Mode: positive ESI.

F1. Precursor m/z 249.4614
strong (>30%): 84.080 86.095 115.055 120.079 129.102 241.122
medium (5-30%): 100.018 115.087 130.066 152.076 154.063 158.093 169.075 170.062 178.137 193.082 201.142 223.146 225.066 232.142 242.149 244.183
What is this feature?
No formula scored well. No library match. Eluted at 111 s.

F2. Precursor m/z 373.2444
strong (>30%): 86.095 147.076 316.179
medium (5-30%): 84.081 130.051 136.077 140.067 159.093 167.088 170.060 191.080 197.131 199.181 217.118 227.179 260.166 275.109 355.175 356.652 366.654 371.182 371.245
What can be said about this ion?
Tentative composition C17H33N4O5+. Eluted at 111 s.

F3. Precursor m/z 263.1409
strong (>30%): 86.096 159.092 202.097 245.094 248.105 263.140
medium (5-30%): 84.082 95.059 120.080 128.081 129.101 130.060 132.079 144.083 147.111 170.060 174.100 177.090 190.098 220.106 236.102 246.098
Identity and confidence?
Fragments with one fitting formula: 86.096 C5H12N+, 84.082 C5H10N+. No formula scored well. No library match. Eluted at 111 s.

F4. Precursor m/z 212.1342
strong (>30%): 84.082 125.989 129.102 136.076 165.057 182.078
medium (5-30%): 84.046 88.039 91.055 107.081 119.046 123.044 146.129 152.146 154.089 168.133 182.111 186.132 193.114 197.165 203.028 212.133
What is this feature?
Fragments with one fitting formula: 146.129 C6H16N3O+. No formula scored well. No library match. Eluted at 111 s.

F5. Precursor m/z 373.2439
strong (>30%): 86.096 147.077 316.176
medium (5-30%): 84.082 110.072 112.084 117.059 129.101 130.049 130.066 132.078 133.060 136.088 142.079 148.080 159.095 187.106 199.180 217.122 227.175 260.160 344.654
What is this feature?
Tentative composition C17H33N4O5+. A better scan would help confirm this. (p = 0.71). Eluted at 112 s.
Peak formulas, by exact mass: 316.176 C13H24N4O5+•; 260.160 C11H22N3O4+; 227.175 C12H23N2O2+; 217.122 C14H17O2+; 199.180 C11H23N2O+; 147.077 C5H11N2O3+; 142.079 C11H10+•; 136.088 C7H10N3+; 130.066 C9H8N+; 110.072 C5H8N3+; 86.096 C5H12N+; 84.082 C5H10N+
Possible structures for C17H32N4O5 [M+H]+ (probability): Ile-Ile-Gln, CCC(C)C(N)C(=O)NC(C(=O)NC(CCC(N)=O)C(=O)O)C(C)CC: 0.13; Leu-Leu-Gln, CC(C)CC(N)C(=O)NC(CC(C)C)C(=O)NC(CCC(N)=O)C(=O)O: 0.06; Leu-Ile-Gln, CCC(C)C(NC(=O)C(N)CC(C)C)C(=O)NC(CCC(N)=O)C(=O)O: 0.06; Ile-Leu-Gln, CCC(C)C(N)C(=O)NC(CC(C)C)C(=O)NC(CCC(N)=O)C(=O)O: 0.05; none of these: 0.70

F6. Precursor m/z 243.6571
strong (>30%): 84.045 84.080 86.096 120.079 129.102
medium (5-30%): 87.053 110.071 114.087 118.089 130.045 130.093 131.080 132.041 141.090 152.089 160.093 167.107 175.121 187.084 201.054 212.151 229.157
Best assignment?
No formula scored well. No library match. Eluted at 112 s.

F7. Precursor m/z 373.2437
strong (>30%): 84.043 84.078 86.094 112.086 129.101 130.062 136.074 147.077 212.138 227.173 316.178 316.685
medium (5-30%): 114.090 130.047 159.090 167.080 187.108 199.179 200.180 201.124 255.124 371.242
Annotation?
Tentative composition C17H33N4O5+. A better scan would help confirm this. Eluted at 113 s.

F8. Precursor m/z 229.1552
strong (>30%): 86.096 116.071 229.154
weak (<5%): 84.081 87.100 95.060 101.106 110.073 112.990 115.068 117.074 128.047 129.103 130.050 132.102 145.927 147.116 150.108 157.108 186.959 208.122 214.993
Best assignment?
[M+H]+ of C11H20N2O3; a weak lead is H-Ile-Pro-OH, CCC(C)C(N)C(=O)N1CCCC1C(=O)O or something close to it. (p = 0.51). Eluted at 113 s.
Peak formulas, by exact mass: 229.154 C11H21N2O3+ precursor; 129.103 C6H13N2O+; 116.071 C5H10NO2+; 86.096 C5H12N+; 84.081 C5H10N+
Possible structures for C11H20N2O3 [M+H]+ (probability): H-Ile-Pro-OH, CCC(C)C(N)C(=O)N1CCCC1C(=O)O: 0.18; Leucylproline, CC(C)CC(N)C(=O)N1CCCC1C(=O)O: 0.14; none of these: 0.68

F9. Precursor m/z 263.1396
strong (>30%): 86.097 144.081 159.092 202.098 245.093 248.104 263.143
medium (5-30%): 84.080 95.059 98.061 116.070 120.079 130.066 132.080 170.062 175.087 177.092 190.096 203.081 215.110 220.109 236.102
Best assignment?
Fragments with one fitting formula: 159.092 C10H11N2+, 144.081 C10H10N+, 130.066 C9H8N+, 116.070 C5H10NO2+, 86.097 C5H12N+, 84.080 C5H10N+. No formula scored well. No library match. Eluted at 113 s.

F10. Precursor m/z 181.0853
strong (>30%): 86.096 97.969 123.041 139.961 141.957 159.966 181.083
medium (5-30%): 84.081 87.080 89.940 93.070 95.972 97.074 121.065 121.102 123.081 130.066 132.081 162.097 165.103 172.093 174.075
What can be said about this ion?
Losses from the precursor: C2H4O2 to 121.065. Fragments with one fitting formula: 132.081 C9H10N+, 121.102 C9H13+, 93.070 C7H9+. No formula scored well. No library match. Eluted at 113 s.

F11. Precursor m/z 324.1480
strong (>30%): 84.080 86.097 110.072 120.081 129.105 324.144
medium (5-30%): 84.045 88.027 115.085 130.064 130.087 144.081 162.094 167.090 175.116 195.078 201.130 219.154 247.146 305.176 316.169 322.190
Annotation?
Losses from the precursor: C6H10O5 to 162.094. Fragments with one fitting formula: 144.081 C10H10N+, 130.087 C6H12NO2+, 120.081 C8H10N+, 86.097 C5H12N+, 84.045 C4H6NO+. No formula scored well. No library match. Eluted at 113 s.

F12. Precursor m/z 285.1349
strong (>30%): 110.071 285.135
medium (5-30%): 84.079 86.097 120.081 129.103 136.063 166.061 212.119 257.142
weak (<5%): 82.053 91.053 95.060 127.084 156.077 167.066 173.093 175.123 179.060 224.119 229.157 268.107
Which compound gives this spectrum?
[M+H]+ of C15H16N4O2; a weak lead is CYCLO(-HIS-PHE), O=C1NC(Cc2cnc[nH]2)C(=O)NC1Cc1ccccc1 or something close to it. A better scan would help confirm this. (p = 0.66). Eluted at 114 s.
Peak formulas, by exact mass: 285.135 C15H17N4O2+ precursor; 268.107 C15H14N3O2+ loss of NH3; 257.142 C14H17N4O+ loss of CO; 224.119 C14H14N3+ loss of CH3NO2; 212.119 C13H14N3+ loss of C2H3NO2; 175.123 C11H15N2+; 166.061 C7H8N3O2+; 156.077 C6H10N3O2+; 136.063 C7H8N2O+•; 120.081 C8H10N+; 110.071 C5H8N3+; 95.060 C5H7N2+; 86.097 C5H12N+
Possible structures (probability): CYCLO(-HIS-PHE), O=C1NC(Cc2cnc[nH]2)C(=O)NC1Cc1ccccc1 as [M+H]+: 0.66; Phe-his, NC(Cc1ccccc1)C(=O)NC(Cc1cnc[nH]1)C(=O)O as [M+H-H2O]+: 0.09; none of these: 0.25

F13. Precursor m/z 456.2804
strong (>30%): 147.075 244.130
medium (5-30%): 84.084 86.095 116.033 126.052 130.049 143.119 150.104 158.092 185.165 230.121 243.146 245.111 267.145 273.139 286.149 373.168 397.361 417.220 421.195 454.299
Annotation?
Ion C21H38N5O6+, likely [M+H]+ of C21H37N5O6; structure open. A better scan would help confirm this. (p = 0.80). Eluted at 114 s.
Peak formulas, by exact mass: 267.145 C12H19N4O3+; 245.111 C8H15N5O4+•; 244.130 C10H18N3O4+; 243.146 C10H19N4O3+; 185.165 C10H21N2O+; 158.092 C6H12N3O2+; 143.119 C7H15N2O+

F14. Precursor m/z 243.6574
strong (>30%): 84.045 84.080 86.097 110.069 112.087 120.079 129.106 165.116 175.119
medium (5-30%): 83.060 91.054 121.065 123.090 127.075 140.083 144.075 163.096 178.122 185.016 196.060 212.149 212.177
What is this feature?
No formula scored well. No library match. Eluted at 114 s.

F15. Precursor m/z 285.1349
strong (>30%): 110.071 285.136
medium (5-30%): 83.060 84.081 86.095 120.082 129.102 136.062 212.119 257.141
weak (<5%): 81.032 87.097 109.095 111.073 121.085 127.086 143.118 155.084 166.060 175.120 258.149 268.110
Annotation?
[M+H]+ of C15H16N4O2; a weak lead is CYCLO(-HIS-PHE), O=C1NC(Cc2cnc[nH]2)C(=O)NC1Cc1ccccc1 or something close to it. A better scan would help confirm this. (p = 0.66). Eluted at 115 s.
Peak formulas, by exact mass: 285.136 C15H17N4O2+ precursor; 257.141 C14H17N4O+ loss of CO; 212.119 C13H14N3+ loss of C2H3NO2; 127.086 C6H11N2O+; 120.082 C8H10N+; 110.071 C5H8N3+; 84.081 C5H10N+; 83.060 C4H7N2+
Possible structures (probability): CYCLO(-HIS-PHE), O=C1NC(Cc2cnc[nH]2)C(=O)NC1Cc1ccccc1 as [M+H]+: 0.66; Phe-his, NC(Cc1ccccc1)C(=O)NC(Cc1cnc[nH]1)C(=O)O as [M+H-H2O]+: 0.09; none of these: 0.25

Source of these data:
Species: Gordonibacter sp.
MS platform: maXis
Preparation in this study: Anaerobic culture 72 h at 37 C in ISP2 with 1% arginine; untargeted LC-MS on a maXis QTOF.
Run details: method: maXis; time: 72 h; setting: anaerobic, 37 C; strain: 28C; medium: ISP2 with 1% arginine
Study: UCSF E lenta cultures of 30 isolates
